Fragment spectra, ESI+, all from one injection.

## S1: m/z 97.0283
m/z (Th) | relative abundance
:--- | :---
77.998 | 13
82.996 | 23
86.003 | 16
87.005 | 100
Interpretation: Tentative composition C5H5O2+. This scan alone may not settle the call. It comes off at 883 s.

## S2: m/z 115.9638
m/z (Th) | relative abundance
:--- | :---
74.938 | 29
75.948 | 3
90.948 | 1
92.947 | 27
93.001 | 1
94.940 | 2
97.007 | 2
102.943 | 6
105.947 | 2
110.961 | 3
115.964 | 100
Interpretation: Likely inorganic or metal-containing ion. (p = 0.80). It comes off at 881 s.

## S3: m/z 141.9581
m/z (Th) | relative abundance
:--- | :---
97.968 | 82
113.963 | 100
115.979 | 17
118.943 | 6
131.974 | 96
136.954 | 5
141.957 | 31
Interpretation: Likely inorganic or metal-containing ion. (p = 0.80). It comes off at 889 s.

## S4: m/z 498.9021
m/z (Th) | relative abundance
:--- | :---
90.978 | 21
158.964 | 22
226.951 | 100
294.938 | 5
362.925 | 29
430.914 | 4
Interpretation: Likely inorganic or metal-containing ion. (p = 0.80). It comes off at 877 s.

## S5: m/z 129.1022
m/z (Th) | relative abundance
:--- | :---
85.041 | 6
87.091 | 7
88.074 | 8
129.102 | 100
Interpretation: The ion is C6H13N2O+. This scan alone may not settle the call. It comes off at 875 s.

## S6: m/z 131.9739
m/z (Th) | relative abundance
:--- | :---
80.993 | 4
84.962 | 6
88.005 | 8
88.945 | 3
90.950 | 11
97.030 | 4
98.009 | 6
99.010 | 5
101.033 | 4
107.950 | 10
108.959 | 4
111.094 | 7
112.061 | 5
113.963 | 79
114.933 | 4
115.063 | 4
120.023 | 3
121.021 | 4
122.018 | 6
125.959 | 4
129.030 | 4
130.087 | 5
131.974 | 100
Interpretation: Likely iron adduct ion: FeC2H6NO2+. This scan alone may not settle the call. (p = 0.95). It comes off at 888 s.

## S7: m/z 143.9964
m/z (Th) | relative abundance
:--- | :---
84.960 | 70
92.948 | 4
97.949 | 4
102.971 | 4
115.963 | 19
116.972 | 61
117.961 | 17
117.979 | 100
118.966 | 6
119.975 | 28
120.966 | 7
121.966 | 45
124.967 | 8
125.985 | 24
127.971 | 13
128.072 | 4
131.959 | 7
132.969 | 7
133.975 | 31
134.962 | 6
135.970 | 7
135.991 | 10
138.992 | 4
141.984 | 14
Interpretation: Likely inorganic or metal-containing ion. (p = 0.80). It comes off at 881 s.

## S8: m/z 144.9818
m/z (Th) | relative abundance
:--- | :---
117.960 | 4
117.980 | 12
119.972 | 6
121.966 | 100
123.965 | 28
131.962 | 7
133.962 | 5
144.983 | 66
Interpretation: Likely inorganic or metal-containing ion. (p = 0.80). It comes off at 878 s.

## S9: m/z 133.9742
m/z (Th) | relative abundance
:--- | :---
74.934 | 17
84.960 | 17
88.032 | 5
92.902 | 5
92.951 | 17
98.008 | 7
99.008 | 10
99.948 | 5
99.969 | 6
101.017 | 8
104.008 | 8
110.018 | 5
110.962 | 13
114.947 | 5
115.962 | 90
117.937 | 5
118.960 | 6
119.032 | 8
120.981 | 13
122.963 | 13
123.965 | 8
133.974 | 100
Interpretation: Likely inorganic or metal-containing ion. This scan alone may not settle the call. (p = 0.78). It comes off at 881 s.

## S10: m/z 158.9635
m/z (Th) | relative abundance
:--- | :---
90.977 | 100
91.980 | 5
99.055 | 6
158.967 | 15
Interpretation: Likely salt cluster ion: C2H2O4Na3+. (p = 0.97). It comes off at 875 s.

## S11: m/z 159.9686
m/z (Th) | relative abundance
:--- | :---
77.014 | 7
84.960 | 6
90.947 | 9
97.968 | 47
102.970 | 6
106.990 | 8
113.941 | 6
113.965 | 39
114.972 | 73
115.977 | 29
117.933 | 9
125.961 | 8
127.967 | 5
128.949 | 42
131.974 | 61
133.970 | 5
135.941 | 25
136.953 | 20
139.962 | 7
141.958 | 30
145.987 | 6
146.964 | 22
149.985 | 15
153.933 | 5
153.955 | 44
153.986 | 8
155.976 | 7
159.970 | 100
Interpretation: Likely inorganic or metal-containing ion. (p = 0.80). It comes off at 885 s.

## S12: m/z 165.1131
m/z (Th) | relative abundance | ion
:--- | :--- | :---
83.060 | 15 | C4H7N2+ (loss of C4H6N2)
84.047 | 9 | 
84.065 | 7 | 
84.077 | 7 | 
107.059 | 9 | C6H7N2+ (loss of C2H6N2)
108.081 | 9 | C7H10N+ (loss of CH3N3)
116.950 | 10 | 
119.972 | 12 | 
123.083 | 6 | 
124.087 | 30 | C6H10N3+ (loss of C2H3N)
125.082 | 30 | C5H9N4+ (loss of C3H4)
127.122 | 4 | 
138.098 | 5 | 
146.098 | 6 | 
147.088 | 12 | 
148.086 | 44 | C8H10N3+ (loss of NH3)
165.114 | 100 | C8H13N4+ (precursor)
Interpretation: Tentative composition C8H13N4+. (p = 0.70). It comes off at 875 s.

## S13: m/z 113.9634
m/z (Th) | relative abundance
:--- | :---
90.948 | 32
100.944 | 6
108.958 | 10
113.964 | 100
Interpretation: Likely inorganic or metal-containing ion. (p = 0.80). It comes off at 887 s.

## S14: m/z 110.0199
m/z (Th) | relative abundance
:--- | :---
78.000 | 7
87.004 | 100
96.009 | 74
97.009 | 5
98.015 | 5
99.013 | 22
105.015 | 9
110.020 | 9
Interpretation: Likely magnesium adduct ion: MgC2H7O2Na+. (p = 0.81). It comes off at 888 s.

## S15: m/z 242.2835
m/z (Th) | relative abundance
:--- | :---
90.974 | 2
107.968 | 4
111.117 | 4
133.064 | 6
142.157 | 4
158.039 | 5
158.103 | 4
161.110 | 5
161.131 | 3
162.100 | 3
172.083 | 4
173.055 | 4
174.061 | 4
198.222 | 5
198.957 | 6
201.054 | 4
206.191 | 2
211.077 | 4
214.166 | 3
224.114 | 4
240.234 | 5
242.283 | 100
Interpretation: Tentative composition C16H36N+. This scan alone may not settle the call. It comes off at 877 s.

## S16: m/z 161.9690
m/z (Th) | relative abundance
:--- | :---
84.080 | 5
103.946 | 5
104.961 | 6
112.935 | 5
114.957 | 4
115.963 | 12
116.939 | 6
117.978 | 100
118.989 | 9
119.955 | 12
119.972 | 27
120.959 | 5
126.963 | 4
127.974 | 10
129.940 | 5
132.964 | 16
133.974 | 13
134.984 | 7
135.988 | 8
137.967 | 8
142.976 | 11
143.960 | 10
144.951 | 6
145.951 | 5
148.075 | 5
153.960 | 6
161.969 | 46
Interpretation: Likely inorganic or metal-containing ion. (p = 0.80). It comes off at 880 s.

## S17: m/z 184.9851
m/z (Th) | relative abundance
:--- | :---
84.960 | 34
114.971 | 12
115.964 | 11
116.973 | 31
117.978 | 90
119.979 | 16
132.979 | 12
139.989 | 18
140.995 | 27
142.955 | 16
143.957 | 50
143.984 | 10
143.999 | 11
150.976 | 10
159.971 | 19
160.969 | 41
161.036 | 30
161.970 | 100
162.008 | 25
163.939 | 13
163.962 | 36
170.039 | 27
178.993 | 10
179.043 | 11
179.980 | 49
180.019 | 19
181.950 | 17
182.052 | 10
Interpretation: Likely inorganic or metal-containing ion. This scan alone may not settle the call. (p = 0.78). It comes off at 883 s.

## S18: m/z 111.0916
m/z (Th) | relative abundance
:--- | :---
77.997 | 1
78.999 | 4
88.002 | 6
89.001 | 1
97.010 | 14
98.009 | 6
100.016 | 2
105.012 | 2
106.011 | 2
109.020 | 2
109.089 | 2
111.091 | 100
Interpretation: Tentative composition C6H11N2+. This scan alone may not settle the call. It comes off at 877 s.

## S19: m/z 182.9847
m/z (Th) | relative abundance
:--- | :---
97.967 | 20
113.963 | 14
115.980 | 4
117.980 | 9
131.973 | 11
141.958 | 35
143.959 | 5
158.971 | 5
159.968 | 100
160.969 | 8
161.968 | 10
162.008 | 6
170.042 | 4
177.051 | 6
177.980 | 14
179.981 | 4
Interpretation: Likely inorganic or metal-containing ion. (p = 0.80). It comes off at 884 s.

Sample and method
Organism: Citrus sinensis
MS platform: maXis 4G
Preparation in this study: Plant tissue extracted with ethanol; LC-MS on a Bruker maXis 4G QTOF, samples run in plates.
Run details: hlb disease rating: 3; material: Roots; health: Sick; genotype: rootstock: Sour Orange; strain: Parson Brown
Study: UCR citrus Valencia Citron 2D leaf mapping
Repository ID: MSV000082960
